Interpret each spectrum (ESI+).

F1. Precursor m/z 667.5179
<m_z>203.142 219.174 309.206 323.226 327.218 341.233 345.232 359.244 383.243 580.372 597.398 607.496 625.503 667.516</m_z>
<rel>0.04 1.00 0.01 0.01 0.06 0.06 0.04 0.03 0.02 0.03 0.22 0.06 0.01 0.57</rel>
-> Ranked ion formulas (unconfirmed): C39H71O8+ (score 0.11, explains 73%). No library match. Eluted at 193 s.

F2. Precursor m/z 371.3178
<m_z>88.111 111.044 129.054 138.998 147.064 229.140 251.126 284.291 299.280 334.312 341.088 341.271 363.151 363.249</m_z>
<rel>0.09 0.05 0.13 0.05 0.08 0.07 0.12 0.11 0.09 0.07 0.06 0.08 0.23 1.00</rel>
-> Ion formula probably C22H43O4+. This scan alone may not settle the call. Much of the strong signal is not assigned to this ion. Eluted at 210 s.

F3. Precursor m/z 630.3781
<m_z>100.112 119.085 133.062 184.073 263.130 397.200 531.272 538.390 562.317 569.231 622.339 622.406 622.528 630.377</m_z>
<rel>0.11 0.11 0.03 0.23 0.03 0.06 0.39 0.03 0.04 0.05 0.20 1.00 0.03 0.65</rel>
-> By mass alone: 119.085 C9H11+, 100.112 C6H14N+. No formula scored well. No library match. Eluted at 175 s.

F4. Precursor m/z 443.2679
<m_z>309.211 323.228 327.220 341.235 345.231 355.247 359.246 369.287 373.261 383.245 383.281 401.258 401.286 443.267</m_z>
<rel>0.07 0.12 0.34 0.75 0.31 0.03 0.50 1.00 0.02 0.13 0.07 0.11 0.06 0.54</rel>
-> Mass differences fit C2H2O to 401.258, C2H4O2 to 383.245. No formula scored well. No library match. Eluted at 192 s.

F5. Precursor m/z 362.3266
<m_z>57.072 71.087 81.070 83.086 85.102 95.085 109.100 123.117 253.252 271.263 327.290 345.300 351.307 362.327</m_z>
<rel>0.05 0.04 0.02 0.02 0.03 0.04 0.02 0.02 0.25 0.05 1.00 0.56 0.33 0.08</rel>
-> Probably MG 17:0, C20H40O4, as [M+NH4]+. Estimated probability 0.82. Eluted at 190 s.
Assigned peaks: 362.327: C20H44NO4+ (precursor); 345.300: C20H41O4+ loss of NH3; 327.290: C20H39O3+ loss of H2O + NH3; 271.263: C17H35O2+ loss of C3H9NO2; 253.252: C17H33O+ loss of C3H11NO3

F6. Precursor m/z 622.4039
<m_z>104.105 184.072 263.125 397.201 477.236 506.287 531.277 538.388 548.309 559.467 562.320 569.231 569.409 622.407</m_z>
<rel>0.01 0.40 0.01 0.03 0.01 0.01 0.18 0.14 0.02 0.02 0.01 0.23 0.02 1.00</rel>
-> Probably PC 23:1;O, C31H60NO9P, as [M+H]+. This scan alone may not settle the call. Estimated probability 0.75. Eluted at 175 s.
Assigned peaks: 622.407: C31H61NO9P+ (precursor); 538.388: C27H57NO7P+ loss of C4H4O2; 184.072: C5H15NO4P+

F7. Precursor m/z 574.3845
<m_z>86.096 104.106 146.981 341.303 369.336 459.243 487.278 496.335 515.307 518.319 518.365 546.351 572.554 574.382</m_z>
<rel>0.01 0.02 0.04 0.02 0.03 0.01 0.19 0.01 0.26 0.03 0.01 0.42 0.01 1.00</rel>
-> C28H58NNaO7P+; most likely C28H58NO7P as [M+Na]+. No structure assigned. Estimated probability 0.92. Eluted at 193 s.
Candidates for C28H58NO7P [M+Na]+, with the chance of each: CC(C)CCCCCCCCCCCCCC(C)CC(=O)OCC(O)COP(=O)([O-])OCC[N+](C)(C)C, p=7%; CCCCCCCCCCCCCCCCOC(C)(C)C(COP(=O)([O-])OCC[N+](C)(C)C)OC(C)=O, p=4%; CCCCCCCCCCCCCCCCCC(=O)OCC(COP(=O)([O-])OCC[N+](C)(C)C)OCC (in silico), p=4%; something else, p=85%
Assigned peaks: 574.382: C28H58NNaO7P+ (precursor); 546.351: C26H54NNaO7P+ loss of C2H4; 518.319: C24H50NNaO7P+ loss of C4H8; 515.307: C25H49NaO7P+ loss of C3H9N; 487.278: C23H45NaO7P+ loss of C5H13N; 369.336: C23H45O3+; 341.303: C21H41O3+; 146.981: C2H5NaO4P+; 104.106: C5H14NO+

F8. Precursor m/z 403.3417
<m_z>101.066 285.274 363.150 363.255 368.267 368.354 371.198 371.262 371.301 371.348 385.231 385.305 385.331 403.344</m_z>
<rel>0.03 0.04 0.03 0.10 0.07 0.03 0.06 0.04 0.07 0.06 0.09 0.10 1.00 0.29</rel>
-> C23H47O5+; most likely C23H46O5 as [M+H]+. No structure assigned. This scan alone may not settle the call. Estimated probability 0.90. Eluted at 211 s.
Candidates for C23H46O5 [M+H]+, with the chance of each: [3-hydroxy-2,2-bis(hydroxymethyl)propyl] octadecanoate, CCCCCCCCCCCCCCCCCC(=O)OCC(CO)(CO)CO, p=18%; CC(CCC(C(=O)OCC(CO)(CO)CO)C(C)CC(C)(C)C)CC(C)(C)C, p=5%; something else, p=77%
Assigned peaks: 403.344: C23H47O5+ (precursor); 385.331: C23H45O4+ loss of H2O

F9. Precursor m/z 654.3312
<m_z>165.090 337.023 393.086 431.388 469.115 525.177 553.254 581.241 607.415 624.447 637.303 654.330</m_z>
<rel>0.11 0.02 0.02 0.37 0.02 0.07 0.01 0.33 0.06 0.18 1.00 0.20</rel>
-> Tentatively CC(C)(C)c1ccc(OP2(=O)OCC3(CO2)COP(=O)(Oc2ccc(C(C)(C)C)cc2C(C)(C)C)OC3)c(C(C)(C)C)c1 (C33H50O8P2, [M+NH4]+). This scan alone may not settle the call. Estimated probability 0.58. Eluted at 186 s.
Candidates for C33H50O8P2 [M+NH4]+, with the chance of each: CC(C)(C)c1ccc(OP2(=O)OCC3(CO2)COP(=O)(Oc2ccc(C(C)(C)C)cc2C(C)(C)C)OC3)c(C(C)(C)C)c1, p=58%; something else, p=42%
Assigned peaks: 654.330: C33H54NO8P2+ (precursor); 637.303: C33H51O8P2+ loss of NH3; 581.241: C29H43O8P2+ loss of C4H11N; 525.177: C25H35O8P2+ loss of C8H19N; 431.388: C29H51O2+; 165.090: C10H13O2+

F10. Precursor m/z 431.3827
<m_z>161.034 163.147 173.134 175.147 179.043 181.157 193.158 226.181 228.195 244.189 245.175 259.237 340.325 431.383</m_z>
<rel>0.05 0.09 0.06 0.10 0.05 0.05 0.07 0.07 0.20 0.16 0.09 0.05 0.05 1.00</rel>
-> No formula scored well. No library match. Eluted at 202 s.

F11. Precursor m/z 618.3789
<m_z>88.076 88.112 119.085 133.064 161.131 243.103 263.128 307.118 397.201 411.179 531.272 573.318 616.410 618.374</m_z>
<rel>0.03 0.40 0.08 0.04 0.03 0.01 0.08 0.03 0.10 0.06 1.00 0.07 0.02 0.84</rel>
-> By mass alone: 119.085 C9H11+, 88.112 C5H14N+. Ranked ion formulas (unconfirmed): C38H52NO6+ (score 0.22, explains 94%). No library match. Eluted at 185 s.

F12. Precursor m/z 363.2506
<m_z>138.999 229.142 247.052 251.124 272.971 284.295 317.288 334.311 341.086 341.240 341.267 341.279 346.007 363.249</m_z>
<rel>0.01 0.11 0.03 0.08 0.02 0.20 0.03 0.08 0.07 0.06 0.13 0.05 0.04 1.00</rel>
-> Ion formula C20H36NaO4+; adduct and structure open. This ion alone may not settle the call. Eluted at 210 s.

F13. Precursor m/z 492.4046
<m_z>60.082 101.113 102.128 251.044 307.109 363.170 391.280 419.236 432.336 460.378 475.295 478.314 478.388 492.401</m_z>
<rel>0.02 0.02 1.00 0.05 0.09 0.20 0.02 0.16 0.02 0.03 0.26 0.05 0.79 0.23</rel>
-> Ion formula probably C30H54NO4+. This scan alone may not settle the call. Estimated probability 0.78. Eluted at 216 s.
Assigned peaks: 492.401: C30H54NO4+ (precursor); 478.388: C29H52NO4+ loss of CH2; 102.128: C6H16N+

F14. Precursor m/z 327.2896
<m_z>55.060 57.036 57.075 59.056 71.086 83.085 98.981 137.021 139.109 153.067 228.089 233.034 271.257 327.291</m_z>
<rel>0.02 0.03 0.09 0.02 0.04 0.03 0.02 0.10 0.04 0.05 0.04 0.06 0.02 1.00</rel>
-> Ion formula C20H39O3+; adduct and structure open. This scan alone may not settle the call. Eluted at 189 s.

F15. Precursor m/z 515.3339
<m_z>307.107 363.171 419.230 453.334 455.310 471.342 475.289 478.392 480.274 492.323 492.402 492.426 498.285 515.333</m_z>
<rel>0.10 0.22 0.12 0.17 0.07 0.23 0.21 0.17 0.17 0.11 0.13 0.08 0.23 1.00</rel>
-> Ion formula probably C29H48NaO6+. This scan alone may not settle the call. Eluted at 216 s.

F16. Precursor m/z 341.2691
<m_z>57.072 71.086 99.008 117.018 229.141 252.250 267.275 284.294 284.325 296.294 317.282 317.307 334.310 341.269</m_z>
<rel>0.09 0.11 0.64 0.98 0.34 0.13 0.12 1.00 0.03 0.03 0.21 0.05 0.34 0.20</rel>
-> Ion formula C20H37O4+; adduct and structure open. This scan alone may not settle the call. Eluted at 210 s.

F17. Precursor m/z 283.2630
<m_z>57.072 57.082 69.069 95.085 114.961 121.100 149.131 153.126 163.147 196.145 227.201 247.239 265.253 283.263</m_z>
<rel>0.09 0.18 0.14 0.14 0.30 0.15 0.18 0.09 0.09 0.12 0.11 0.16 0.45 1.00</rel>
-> Ion formula C18H35O2+; adduct and structure open. Eluted at 187 s.

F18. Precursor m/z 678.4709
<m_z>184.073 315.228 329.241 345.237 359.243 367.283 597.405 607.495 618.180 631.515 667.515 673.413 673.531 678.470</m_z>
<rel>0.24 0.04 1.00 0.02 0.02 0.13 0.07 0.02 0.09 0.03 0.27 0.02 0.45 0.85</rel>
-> Ion formula probably C35H69NO9P+. This scan alone may not settle the call. Eluted at 193 s.

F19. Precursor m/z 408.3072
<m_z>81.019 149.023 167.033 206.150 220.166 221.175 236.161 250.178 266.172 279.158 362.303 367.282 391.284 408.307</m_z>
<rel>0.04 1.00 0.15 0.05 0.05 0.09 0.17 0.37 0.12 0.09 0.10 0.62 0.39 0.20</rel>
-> C24H42NO4+; most likely C24H38O4 as [M+NH4]+. No structure assigned. Likely class: Benzene and substituted derivatives. Estimated probability 0.83. Eluted at 201 s.
Candidates for C24H38O4 [M+NH4]+, with the chance of each: Bis(2-ethylhexyl) terephthalate, CCCCC(CC)COC(=O)c1ccc(C(=O)OCC(CC)CCCC)cc1, p=30%; bis(2-ethylhexyl) benzene-1,3-dicarboxylate, CCCCC(CC)COC(=O)c1cccc(C(=O)OCC(CC)CCCC)c1, p=9%; dioctyl benzene-1,4-dicarboxylate, CCCCCCCCOC(=O)c1ccc(C(=O)OCCCCCCCC)cc1, p=6%; bis(6-methylheptyl) benzene-1,3-dicarboxylate, CC(C)CCCCCOC(=O)c1cccc(C(=O)OCCCCCC(C)C)c1, p=4%; dioctyl benzene-1,3-dicarboxylate, CCCCCCCCOC(=O)c1cccc(C(=O)OCCCCCCCC)c1, p=4%; something else, p=47%
Assigned peaks: 408.307: C24H42NO4+ (precursor); 391.284: C24H39O4+ loss of NH3; 367.282: C22H39O4+ loss of C2H3N; 362.303: C23H40NO2+ loss of CH2O2; 279.158: C16H23O4+ loss of C8H19N; 221.175: C11H25O4+ loss of C13H17N; 167.033: C8H7O4+; 149.023: C8H5O3+; 81.019: CH5O4+

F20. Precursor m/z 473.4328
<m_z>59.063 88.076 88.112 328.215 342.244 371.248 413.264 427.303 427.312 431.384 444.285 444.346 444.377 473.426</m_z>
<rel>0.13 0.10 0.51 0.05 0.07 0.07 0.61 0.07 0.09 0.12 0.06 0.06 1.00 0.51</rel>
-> Mass differences fit C3H6 to 431.384. By mass alone: 88.112 C5H14N+, 88.076 C4H10NO+. No formula scored well. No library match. Eluted at 203 s.

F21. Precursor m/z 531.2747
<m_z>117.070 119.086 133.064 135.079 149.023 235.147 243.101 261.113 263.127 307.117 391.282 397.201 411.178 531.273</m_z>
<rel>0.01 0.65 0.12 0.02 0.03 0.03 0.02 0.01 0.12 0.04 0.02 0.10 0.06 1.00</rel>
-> Ion formula probably C33H39O6+. This ion alone may not settle the call. Estimated probability 0.80. Eluted at 185 s.
Assigned peaks: 531.273: C33H39O6+ (precursor); 411.178: C24H27O6+ loss of C9H12; 397.201: C24H29O5+ loss of C9H10O; 307.117: C16H19O6+; 263.127: C15H19O4+; 149.023: C8H5O3+; 133.064: C9H9O+; 119.086: C9H11+

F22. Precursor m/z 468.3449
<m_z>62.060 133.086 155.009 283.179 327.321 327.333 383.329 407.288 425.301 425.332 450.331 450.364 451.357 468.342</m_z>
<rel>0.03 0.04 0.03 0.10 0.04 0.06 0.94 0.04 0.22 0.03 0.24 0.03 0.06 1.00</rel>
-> Ion formula C23H51NO6P+; adduct and structure open. This scan alone may not settle the call. Eluted at 180 s.

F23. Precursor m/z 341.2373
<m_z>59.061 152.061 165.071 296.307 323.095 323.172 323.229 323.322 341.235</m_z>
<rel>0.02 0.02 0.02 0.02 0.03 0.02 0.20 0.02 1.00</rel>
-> Reads as calcium adduct ion (CaC18H37O3+). Estimated probability 0.53. Eluted at 192 s.

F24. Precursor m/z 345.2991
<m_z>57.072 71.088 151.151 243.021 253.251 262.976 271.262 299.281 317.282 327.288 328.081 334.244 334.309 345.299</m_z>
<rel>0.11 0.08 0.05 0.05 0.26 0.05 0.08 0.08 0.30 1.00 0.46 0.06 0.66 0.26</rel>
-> C20H41O4+; most likely C20H40O4 as [M+H]+. No structure assigned. Eluted at 200 s.

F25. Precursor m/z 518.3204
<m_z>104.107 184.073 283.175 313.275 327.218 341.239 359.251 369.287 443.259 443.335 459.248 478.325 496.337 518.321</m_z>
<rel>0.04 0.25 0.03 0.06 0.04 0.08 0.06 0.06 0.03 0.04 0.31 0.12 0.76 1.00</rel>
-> Ion formula C24H50NNaO7P+; adduct and structure open. Eluted at 193 s.

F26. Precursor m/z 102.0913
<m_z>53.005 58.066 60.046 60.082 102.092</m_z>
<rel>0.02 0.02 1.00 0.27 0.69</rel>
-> Ion formula probably C5H12NO+. Eluted at 179 s.

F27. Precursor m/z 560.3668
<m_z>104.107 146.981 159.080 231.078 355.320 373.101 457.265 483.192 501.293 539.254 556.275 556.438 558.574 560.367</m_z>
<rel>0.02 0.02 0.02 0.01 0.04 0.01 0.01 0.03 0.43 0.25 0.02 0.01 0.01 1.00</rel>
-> C27H56NNaO7P+; most likely C27H56NO7P as [M+Na]+. No structure assigned. Estimated probability 0.91. Eluted at 178 s.
Assigned peaks: 560.367: C27H56NNaO7P+ (precursor); 501.293: C24H47NaO7P+ loss of C3H9N; 355.320: C22H43O3+; 159.080: C11H11O+; 104.107: C5H14NO+

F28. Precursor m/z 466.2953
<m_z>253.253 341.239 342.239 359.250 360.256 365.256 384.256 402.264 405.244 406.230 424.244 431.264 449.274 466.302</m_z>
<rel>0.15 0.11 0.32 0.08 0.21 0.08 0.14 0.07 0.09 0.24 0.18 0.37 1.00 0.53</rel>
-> Ranked ion formulas (unconfirmed): C26H44NO4S+ (score 0.16, explains 75%). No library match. Eluted at 194 s.

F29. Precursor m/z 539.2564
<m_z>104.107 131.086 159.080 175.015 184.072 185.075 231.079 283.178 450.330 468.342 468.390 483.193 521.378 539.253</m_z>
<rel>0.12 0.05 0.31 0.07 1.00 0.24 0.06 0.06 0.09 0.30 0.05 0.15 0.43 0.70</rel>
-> Mass differences fit C4H8 to 483.193. By mass alone: 131.086 C10H11+, 104.107 C5H14NO+. No formula scored well. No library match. Eluted at 180 s.

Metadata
Organism: Mus musculus
Time: 10 months
Material: plasma
Treatment: maternal Western high-fat diet, no BPA
Title: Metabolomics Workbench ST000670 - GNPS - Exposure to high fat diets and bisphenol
Keywords: Metabolomics Workbench, ST000670, MS analysis
MassIVE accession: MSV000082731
